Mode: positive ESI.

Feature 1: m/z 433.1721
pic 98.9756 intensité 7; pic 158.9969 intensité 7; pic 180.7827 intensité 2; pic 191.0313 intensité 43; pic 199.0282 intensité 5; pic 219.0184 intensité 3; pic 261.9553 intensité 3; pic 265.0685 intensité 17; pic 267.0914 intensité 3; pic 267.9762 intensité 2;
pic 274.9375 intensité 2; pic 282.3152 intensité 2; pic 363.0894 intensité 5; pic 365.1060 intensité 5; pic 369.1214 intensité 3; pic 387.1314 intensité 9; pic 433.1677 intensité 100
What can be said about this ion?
Ranked ion formulas (unconfirmed): C21H29N4O2S2+ 0.13. Neutral losses: C2H6O to 387.1314. RT = 2.7 min

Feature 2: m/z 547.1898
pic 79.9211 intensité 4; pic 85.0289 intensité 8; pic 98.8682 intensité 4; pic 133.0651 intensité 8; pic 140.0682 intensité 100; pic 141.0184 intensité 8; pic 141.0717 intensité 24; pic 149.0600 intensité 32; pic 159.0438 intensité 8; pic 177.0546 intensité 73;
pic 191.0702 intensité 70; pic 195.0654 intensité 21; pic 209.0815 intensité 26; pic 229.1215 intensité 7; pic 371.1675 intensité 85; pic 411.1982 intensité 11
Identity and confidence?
Small ions: 141.0184 C6H5O4+, 85.0289 C4H5O2+. RT = 2.8 min

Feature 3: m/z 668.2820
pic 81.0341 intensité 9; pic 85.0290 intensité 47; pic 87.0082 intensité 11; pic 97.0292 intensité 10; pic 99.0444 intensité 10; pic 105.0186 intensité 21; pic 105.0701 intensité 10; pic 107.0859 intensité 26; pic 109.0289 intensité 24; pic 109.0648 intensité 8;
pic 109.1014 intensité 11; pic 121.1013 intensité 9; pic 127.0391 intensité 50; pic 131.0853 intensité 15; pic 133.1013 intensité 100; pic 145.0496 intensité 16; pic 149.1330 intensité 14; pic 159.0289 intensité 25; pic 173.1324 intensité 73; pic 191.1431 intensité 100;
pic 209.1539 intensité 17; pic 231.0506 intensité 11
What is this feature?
Ranked ion formulas (unconfirmed): C32H47NO12P+ 0.09. Small ions: 173.1324 C13H17+, 159.0289 C6H7O5+, 149.1330 C11H17+, 145.0496 C6H9O4+, 133.1013 C10H13+, 131.0853 C10H11+, 127.0391 C6H7O3+, 121.1013 C9H13+, 109.1014 C8H13+, 109.0648 C7H9O+, 109.0289 C6H5O2+, 107.0859 C8H11+, 105.0701 C8H9+, 105.0186 C3H5O4+, 99.0444 C5H7O2+, 87.0082 C3H3O3+, 85.0290 C4H5O2+, 81.0341 C5H5O+. RT = 3.4 min

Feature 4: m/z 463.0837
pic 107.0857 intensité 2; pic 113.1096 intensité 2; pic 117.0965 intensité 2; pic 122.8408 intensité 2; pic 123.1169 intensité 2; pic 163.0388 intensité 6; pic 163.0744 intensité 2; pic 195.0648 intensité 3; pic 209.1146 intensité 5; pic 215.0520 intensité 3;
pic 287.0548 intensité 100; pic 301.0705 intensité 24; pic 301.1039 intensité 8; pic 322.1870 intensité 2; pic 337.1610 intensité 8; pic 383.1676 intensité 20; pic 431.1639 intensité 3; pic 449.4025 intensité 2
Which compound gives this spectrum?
Ranked ion formulas (unconfirmed): C13H21N4NaO11P+ 0.64; C17H23N2O9S2+ 0.36. The first would be C13H21N4O11P as [M+Na]+. Assuming C13H21N4NaO11P+: main product ions: 301.0705 C10H14N4O5P+, 287.0548 C9H12N4O5P+, 209.1146 C10H18NaO3+. RT = 3.5 min

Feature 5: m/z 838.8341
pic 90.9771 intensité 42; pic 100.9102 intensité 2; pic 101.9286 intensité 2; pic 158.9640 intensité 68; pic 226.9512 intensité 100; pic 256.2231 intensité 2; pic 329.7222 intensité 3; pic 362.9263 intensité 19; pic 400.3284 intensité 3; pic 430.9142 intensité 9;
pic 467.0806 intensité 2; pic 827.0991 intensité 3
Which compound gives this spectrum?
Reads as salt cluster ion (C9H8O17F12P2Na7+). This scan alone may not settle the call. RT = 10.3 min

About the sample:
Sample origin: Stachytarpheta cayennensis
Mass spectrometer: Q Exactive
This injection: method: C18 reverse phase, positive mode, Q Exactive; extract: methanol-water (4:1); latitude and longitude as deposited: 21.63 N, 158.05 W; material: plant
Title: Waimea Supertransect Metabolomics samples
Tags: Hawaii, Waimea Supertransect, water (DOM), soil/sediment, insects, plant
